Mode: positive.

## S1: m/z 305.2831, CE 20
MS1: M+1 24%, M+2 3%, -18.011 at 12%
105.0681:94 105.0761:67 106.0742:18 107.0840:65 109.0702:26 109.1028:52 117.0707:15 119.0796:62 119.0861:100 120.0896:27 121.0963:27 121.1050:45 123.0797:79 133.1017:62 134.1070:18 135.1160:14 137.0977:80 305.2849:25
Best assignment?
Ion formula probably C21H37O+. A better scan would help confirm this. Some main peaks are unassigned, so the spectrum may be mixed. Retention 166 s.

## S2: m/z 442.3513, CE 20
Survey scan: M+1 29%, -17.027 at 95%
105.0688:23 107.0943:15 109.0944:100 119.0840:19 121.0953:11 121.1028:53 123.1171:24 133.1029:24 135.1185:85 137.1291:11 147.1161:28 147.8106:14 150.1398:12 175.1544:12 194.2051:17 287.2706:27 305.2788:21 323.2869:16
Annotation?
The ion is C25H48NO5+. A better scan would help confirm this. Some main peaks are unassigned, so the spectrum may be mixed. Retention 166 s.

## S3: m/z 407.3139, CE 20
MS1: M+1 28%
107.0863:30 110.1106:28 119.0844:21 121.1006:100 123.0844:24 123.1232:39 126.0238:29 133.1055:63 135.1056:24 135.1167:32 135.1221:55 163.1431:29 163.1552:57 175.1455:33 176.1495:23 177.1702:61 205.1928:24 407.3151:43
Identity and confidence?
Ion formula probably C25H43O4+. Some main peaks are unassigned, so the spectrum may be mixed. Retention 167 s.

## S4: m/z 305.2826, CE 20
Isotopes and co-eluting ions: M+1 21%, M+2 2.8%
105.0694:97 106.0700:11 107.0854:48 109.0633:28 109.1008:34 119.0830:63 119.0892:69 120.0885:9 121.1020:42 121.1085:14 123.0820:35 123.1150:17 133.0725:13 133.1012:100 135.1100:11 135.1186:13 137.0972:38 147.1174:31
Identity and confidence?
Ion formula probably C21H37O+. A better scan would help confirm this. Confidence 0.79. Retention 167 s.
Peak assignments: 105.0694 C8H9+; 107.0854 C8H11+ loss of C13H26O; 109.1008 C8H13+ loss of C13H24O; 133.1012 C10H13+ loss of C11H24O; 137.0972 C9H13O+ loss of C12H24; 147.1174 C11H15+ loss of C10H22O

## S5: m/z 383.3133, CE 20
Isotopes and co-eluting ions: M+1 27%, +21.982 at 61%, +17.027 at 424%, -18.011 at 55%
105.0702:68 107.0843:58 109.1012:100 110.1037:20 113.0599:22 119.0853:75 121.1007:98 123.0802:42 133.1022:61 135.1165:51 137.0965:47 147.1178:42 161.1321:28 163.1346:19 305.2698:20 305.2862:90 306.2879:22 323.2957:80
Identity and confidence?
C23H43O4+; most likely C23H42O4 as [M+H]+. No structure assigned. Confidence 0.81. Retention 167 s.
Structure candidates for C23H42O4 [M+H]+, most likely first: [(E,2S)-2-hydroxy-4-oxohenicos-12-enyl] acetate, CCCCCCCCC=CCCCCCCCC(=O)CC(O)COC(C)=O: 0.17; none of these: 0.83
Peak assignments: 105.0702 C8H9+; 109.1012 C8H13+; 113.0599 C6H9O2+; 119.0853 C9H11+; 123.0802 C8H11O+; 133.1022 C10H13+; 137.0965 C9H13O+; 147.1178 C11H15+; 161.1321 C12H17+; 305.2698 C17H37O4+ loss of C6H6; 323.2957 C21H39O2+ loss of C2H4O2

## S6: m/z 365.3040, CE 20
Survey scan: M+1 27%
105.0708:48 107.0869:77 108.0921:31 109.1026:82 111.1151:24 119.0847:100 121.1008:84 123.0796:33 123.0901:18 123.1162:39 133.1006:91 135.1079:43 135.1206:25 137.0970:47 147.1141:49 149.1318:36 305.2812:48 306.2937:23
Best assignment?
Ion formula probably C23H41O3+. Another ion of the same compound would help confirm this. Confidence 0.89. Retention 168 s.
Peak assignments: 105.0708 C8H9+; 119.0847 C9H11+; 123.0796 C8H11O+; 133.1006 C10H13+; 137.0970 C9H13O+; 149.1318 C11H17+

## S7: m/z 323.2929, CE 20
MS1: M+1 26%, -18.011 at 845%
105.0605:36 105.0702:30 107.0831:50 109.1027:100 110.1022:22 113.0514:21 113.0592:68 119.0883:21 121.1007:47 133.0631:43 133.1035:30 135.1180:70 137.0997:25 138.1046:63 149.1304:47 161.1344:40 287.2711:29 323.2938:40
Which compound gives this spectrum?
Ion formula probably C21H39O2+. A better scan would help confirm this. Some main peaks are unassigned, so the spectrum may be mixed. Retention 168 s.

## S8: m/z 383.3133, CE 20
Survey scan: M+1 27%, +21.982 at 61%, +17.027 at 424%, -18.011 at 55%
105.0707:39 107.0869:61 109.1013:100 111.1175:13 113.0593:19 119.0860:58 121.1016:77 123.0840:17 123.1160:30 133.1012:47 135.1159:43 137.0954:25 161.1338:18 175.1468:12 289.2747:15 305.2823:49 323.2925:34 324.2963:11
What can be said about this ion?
C23H43O4+; most likely C23H42O4 as [M+H]+. No structure assigned. Confidence 0.83. Retention 168 s.
Structure candidates for C23H42O4 [M+H]+, most likely first: [(E,2S)-2-hydroxy-4-oxohenicos-12-enyl] acetate, CCCCCCCCC=CCCCCCCCC(=O)CC(O)COC(C)=O: 0.17; none of these: 0.83
Peak assignments: 105.0707 C8H9+; 109.1013 C8H13+; 111.1175 C8H15+; 113.0593 C6H9O2+; 119.0860 C9H11+; 133.1012 C10H13+; 137.0954 C9H13O+; 289.2747 C17H37O3+ loss of C6H6O; 305.2823 C21H37O+ loss of C2H6O3; 323.2925 C21H39O2+ loss of C2H4O2

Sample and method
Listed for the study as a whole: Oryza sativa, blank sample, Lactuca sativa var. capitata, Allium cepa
Instrument: Waters Xevo G2 Q-Tof
Sample metadata: organism: Persea americana; tissue: fruit storage parenchyma(fruit flesh)
Study: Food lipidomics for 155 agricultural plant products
